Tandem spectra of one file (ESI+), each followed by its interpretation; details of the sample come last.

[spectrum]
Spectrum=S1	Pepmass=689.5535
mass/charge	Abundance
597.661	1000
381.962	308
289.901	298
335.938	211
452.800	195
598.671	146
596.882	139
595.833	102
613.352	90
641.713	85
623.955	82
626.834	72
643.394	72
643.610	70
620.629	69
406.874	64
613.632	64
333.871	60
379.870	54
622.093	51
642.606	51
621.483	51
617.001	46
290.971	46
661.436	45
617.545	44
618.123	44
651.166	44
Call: Reads as inorganic or metal-containing ion. (p = 0.65). Eluted at 19.0 min.

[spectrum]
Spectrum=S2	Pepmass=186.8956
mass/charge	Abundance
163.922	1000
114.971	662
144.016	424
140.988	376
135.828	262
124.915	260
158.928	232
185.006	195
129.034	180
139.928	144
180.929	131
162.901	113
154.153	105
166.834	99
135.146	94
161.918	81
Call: Reads as inorganic or metal-containing ion. (p = 0.65). Eluted at 19.4 min.

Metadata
Sample origin: Fungi
Acquired on: amaZon X
Preparation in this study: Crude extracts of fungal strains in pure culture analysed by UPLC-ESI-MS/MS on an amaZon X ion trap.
Sample: setting: root endosphere isolate; method: UPLC-ESI-MS/MS, amaZon X; material: crude extract of pure fungal culture
Data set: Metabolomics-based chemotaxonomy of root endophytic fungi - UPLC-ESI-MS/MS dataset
